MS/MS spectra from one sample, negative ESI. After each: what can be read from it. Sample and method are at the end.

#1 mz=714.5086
vs over 60%: 279.233 [C18H31O2-]
s 25 to 60%: 227.203 [C14H27O2-]
m 5 to 25%: 53.936 91.972 91.978
Interpretation: Likely the lipid PE 34:2 (C39H74NO8P, [M-H]-). RT 453 s. Collision energy 27.5.

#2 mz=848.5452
vs over 60%: 255.233 [C16H31O2-] 281.227
s 25 to 60%: 325.217
m 5 to 25%: 91.974 133.104 [C10H13-] 168.044 [C4H11NO4P-] 227.181 [C17H23-] 327.233 480.310 788.535
Interpretation: A weak lead: PC 38:7, C46H78NO8P, [M+HCOO]-. RT 456 s. Collision energy 27.5.

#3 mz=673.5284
vs over 60%: 168.044 [C4H11NO4P-] 673.529 [precursor]
s 25 to 60%: 78.959 [O3P-]
m 5 to 25%: 91.976
w up to 5%: 79.090 83.973 199.890 546.640
Interpretation: Ion C37H74N2O6P-, likely [M-H]- of C37H75N2O6P; structure open. RT 458 s. Collision energy 27.5.

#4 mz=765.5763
vs over 60%: 168.044 [C4H11NO4P-] 705.555 [C38H78N2O7P-]
s 25 to 60%: 91.977
m 5 to 25%: 78.959 [O3P-] 82.901 574.732 626.610 [C39H80NO4-]
Interpretation: Likely the lipid SM 34:0;O3 (C39H81N2O7P, [M+HCOO]-). RT 459 s. Collision energy 27.5.

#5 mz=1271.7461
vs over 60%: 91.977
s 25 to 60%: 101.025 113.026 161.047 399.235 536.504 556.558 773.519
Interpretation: Tentative composition C61H111N2O25-. Much of the strong signal is not assigned to this ion. RT 461 s. Collision energy 27.5.

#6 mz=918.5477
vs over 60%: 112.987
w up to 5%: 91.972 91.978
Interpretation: Tentative composition C48H82NNaO12P-. Another ion of the same compound would help confirm this. RT 464 s. Collision energy 27.5.

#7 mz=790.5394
vs over 60%: 279.233 [C18H31O2-] 303.233 [C20H31O2-]
m 5 to 25%: 91.976 168.044 [C4H11NO4P-] 224.070 [C7H15NO5P-] 259.243 [C19H31-]
w up to 5%: 504.308 [C25H47NO7P-]
Interpretation: Ion C45H77NO8P-, likely [M-H]- of C45H78NO8P; structure open. Likely class: Glycerophospholipids. RT 465 s. Collision energy 27.5.
Candidates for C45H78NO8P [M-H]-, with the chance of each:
- PE-NMe2(20:4(5Z,8Z,11Z,14Z)/18:2(9Z,12Z)), CCCCCC=CCC=CCC=CCC=CCCCC(=O)OCC(COP(=O)(O)OCCN(C)C)OC(=O)CCCCCCCC=CCC=CCCCCC 0.30
- PE-NMe2(18:2(9Z,12Z)/20:4(5Z,8Z,11Z,14Z)), CCCCCC=CCC=CCC=CCC=CCCCC(=O)OC(COC(=O)CCCCCCCC=CCC=CCCCCC)COP(=O)(O)OCCN(C)C 0.29
- not listed 0.41

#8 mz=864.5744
vs over 60%: 279.233 [C18H31O2-] 303.234 [C20H31O2-]
s 25 to 60%: 91.977
m 5 to 25%: 181.107 201.066 [C8H11NO5-•] 206.128 438.711 757.173 779.386
Interpretation: Tentative composition C48H83NO10P-. RT 465 s. Collision energy 27.5.

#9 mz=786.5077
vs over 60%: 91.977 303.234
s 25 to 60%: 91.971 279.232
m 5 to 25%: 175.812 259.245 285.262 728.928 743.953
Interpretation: Tentative composition C45H73NO8P-. This scan alone may not settle the call. Much of the strong signal is not assigned to this ion. RT 465 s. Collision energy 27.5.

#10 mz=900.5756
vs over 60%: 91.974 305.249 [C20H33O2-] 327.233
m 5 to 25%: 515.681 765.846
Interpretation: Tentative composition C51H83NO10P-. Likely class: Glycerophospholipids. RT 466 s. Collision energy 27.5.

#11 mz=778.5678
vs over 60%: 89.025 [C3H5O3-] 91.976 326.269 [C19H36NO3-]
s 25 to 60%: 62.035 72.088 270.782 444.739 513.058
Interpretation: Tentative composition C41H80NO12-. RT 469 s. Collision energy 27.5.

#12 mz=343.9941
vs over 60%: 300.005 [C13H6ClF3NO2-] 343.996 [precursor]
s 25 to 60%: 91.976 256.015 [C12H6ClF3N-]
m 5 to 25%: 58.896 90.908 175.224
Interpretation: Tentative composition C14H6ClF3NO4-. This scan alone may not settle the call. RT 469 s. Collision energy 27.5.
Candidates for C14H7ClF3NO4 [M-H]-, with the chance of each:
- C=C(C#CC1(C(F)(F)F)OC(=O)Nc2ccc(Cl)cc21)C(=O)O (in silico) 0.09
- O=C(O)C=CC#CC1(C(F)(F)F)OC(=O)Nc2ccc(Cl)cc21 (in silico) 0.05
- not listed 0.86

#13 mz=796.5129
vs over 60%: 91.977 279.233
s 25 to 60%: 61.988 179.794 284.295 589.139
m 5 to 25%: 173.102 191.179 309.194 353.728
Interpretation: Tentative composition C43H75NO10P-. This scan alone may not settle the call. RT 471 s. Collision energy 27.5.

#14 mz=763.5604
vs over 60%: 168.044 [C4H11NO4P-] 703.540 [C38H76N2O7P-]
m 5 to 25%: 78.959 [O3P-] 91.976
w up to 5%: 122.986 [C2H4O4P-] 703.415
Interpretation: Ion C40H80N2O9P-, likely [M+HCOO]- of C39H79N2O7P; structure open. RT 471 s. Collision energy 27.5.

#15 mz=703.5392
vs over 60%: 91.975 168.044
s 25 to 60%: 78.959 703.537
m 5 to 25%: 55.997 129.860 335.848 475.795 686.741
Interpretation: Tentative composition C38H76N2O7P-. Another ion of the same compound would help confirm this. RT 472 s. Collision energy 27.5.

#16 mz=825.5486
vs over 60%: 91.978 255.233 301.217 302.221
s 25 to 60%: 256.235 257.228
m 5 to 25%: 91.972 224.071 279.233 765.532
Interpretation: A weak lead: PC 36:5, C44H78NO8P, [M+HCOO]-. The selected precursor is its M+1 isotope peak. RT 480 s. Collision energy 27.5.

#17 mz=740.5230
vs over 60%: 277.217 [C18H29O2-]
s 25 to 60%: 255.234 [C16H31O2-] 279.233 [C18H31O2-]
m 5 to 25%: 91.976 168.044 [C4H11NO4P-] 253.217 [C16H29O2-] 259.001 [C9H8O7P-] 427.879
w up to 5%: 81.933 197.029
Interpretation: Ion C41H75NO8P-, likely [M-H]- of C41H76NO8P; structure open. Likely class: Glycerophospholipids. RT 482 s. Collision energy 27.5.
Candidates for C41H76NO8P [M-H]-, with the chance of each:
- CCC=CCC=CCC=CCCCCCCCC(=O)OCC(COP(=O)(O)OCCN(C)C)OC(=O)CCCCCCCCCCCCCCC 0.19
- CCC=CCC=CCC=CCCCCCCCC(=O)OC(COC(=O)CCCCCCCCCCCCCCC)COP(=O)(O)OCCN(C)C 0.18
- not listed 0.63

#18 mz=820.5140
vs over 60%: 255.233 [C16H31O2-] 327.233
s 25 to 60%: 91.976 283.244 [C21H31-]
m 5 to 25%: 366.051 376.055 491.019 515.273 616.574 691.248
Interpretation: Ion C45H75NO10P-, likely [M-H]- of C45H76NO10P; structure open. Likely class: Glycerophospholipids. RT 486 s. Collision energy 27.5.

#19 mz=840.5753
vs over 60%: 279.233 [C18H31O2-]
s 25 to 60%: 91.976
m 5 to 25%: 120.995 163.855 303.233 [C20H31O2-] 423.722 593.706 784.454
Interpretation: Tentative composition C46H83NO10P-. This scan alone may not settle the call. RT 486 s. Collision energy 27.5.

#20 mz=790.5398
vs over 60%: 91.975
s 25 to 60%: 168.045 [C4H11NO4P-] 255.231 279.232 [C18H31O2-] 303.234 [C20H31O2-] 327.233 462.256 [C26H39O5P-•] 507.130
m 5 to 25%: 143.109 [C8H15O2-] 682.616
Interpretation: Likely the lipid PE 40:6 (C45H78NO8P, [M-H]-). RT 489 s. Collision energy 27.5.

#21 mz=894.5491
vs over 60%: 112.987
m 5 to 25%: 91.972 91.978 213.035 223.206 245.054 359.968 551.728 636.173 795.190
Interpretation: Tentative composition C48H81NO12P-. This scan alone may not settle the call. RT 494 s. Collision energy 27.5.

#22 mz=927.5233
vs over 60%: 91.975 859.528
s 25 to 60%: 241.013 [C6H10O8P-] 279.234 [C18H31O2-] 281.249 [C18H33O2-]
m 5 to 25%: 152.997 [C3H6O5P-] 243.832 258.806 525.149 735.467
Interpretation: Tentative composition C48H80O15P-. RT 497 s. Collision energy 27.5.

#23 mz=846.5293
vs over 60%: 281.249 [C18H33O2-] 327.233
s 25 to 60%: 91.972 283.244 [C21H31-]
m 5 to 25%: 91.978 290.268 539.438 674.420 [C38H61NO7P-] 739.268 769.833
Interpretation: Likely the lipid PC 38:8 (C46H76NO8P, [M+HCOO]-). RT 501 s. Collision energy 27.5.

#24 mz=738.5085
vs over 60%: 279.233 [C18H31O2-]
m 5 to 25%: 91.972 91.978 688.547
w up to 5%: 90.973 115.077 135.884 139.882 184.198 287.109
Interpretation: Ion C41H73NO8P-, likely [M-H]- of C41H74NO8P; structure open. Likely class: Glycerophospholipids. This scan alone may not settle the call. RT 501 s. Collision energy 27.5.

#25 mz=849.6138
vs over 60%: 789.593 [C46H82N2O6P-]
s 25 to 60%: 168.044 [C4H11NO4P-] 255.234 [C16H31O2-] 327.234 [C22H31O2-]
m 5 to 25%: 78.960 [O3P-] 91.973 91.979 121.075 227.772 401.094
Interpretation: A weak lead: SM 42:6;O2, C47H85N2O6P, [M+HCOO]-. This scan alone may not settle the call. RT 501 s. Collision energy 27.5.

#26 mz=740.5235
vs over 60%: 255.233 [C16H31O2-] 277.216 [C18H29O2-]
s 25 to 60%: 91.972 91.978
m 5 to 25%: 105.058 [C7H7N-•] 120.034 168.044 [C4H11NO4P-] 208.992 279.232 [C18H31O2-] 494.039
Interpretation: Ion C41H75NO8P-, likely [M-H]- of C41H76NO8P; structure open. Likely class: Glycerophospholipids. RT 503 s. Collision energy 27.5.
Candidates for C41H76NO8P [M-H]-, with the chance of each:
- CCC=CCC=CCC=CCCCCCCCC(=O)OCC(COP(=O)(O)OCCN(C)C)OC(=O)CCCCCCCCCCCCCCC 0.19
- CCC=CCC=CCC=CCCCCCCCC(=O)OC(COC(=O)CCCCCCCCCCCCCCC)COP(=O)(O)OCCN(C)C 0.18
- not listed 0.63

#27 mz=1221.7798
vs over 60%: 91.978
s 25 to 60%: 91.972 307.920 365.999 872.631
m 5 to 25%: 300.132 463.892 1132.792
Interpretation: Ion formula C74H109O14-; adduct and structure open. Another ion of the same compound would help confirm this. Much of the strong signal is not assigned to this ion. RT 503 s. Collision energy 27.5.

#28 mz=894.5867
vs over 60%: 89.025 [C3H5O3-]
m 5 to 25%: 91.973 255.234 [C16H31O2-] 283.244 [C21H31-] 327.234
w up to 5%: 65.889 491.549
Interpretation: Tentative composition C49H85NO11P-. Another ion of the same compound would help confirm this. RT 508 s. Collision energy 27.5.

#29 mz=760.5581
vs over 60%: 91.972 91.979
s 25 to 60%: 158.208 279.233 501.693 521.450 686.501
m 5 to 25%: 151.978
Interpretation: Tentative composition C41H78NO11-. This scan alone may not settle the call. Much of the strong signal is not assigned to this ion. RT 510 s. Collision energy 27.5.

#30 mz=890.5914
vs over 60%: 91.976 281.248 [C18H33O2-] 327.234
s 25 to 60%: 283.242 [C21H31-]
m 5 to 25%: 98.010 132.014 346.974
Interpretation: Ion formula C50H85NO10P-; adduct and structure open. Likely class: Glycerophospholipids. RT 512 s. Collision energy 27.5.

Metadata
Source: Mus musculus
MS platform: Thermo Q Exactive Orbitrap
Study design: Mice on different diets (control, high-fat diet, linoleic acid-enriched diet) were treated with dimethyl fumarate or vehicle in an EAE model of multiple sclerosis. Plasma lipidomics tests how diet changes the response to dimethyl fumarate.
Material: blood plasma
Medium: control diet
Treatment: dimethyl fumarate
Run details: sample source: Plasma; diet: ctrl
Title: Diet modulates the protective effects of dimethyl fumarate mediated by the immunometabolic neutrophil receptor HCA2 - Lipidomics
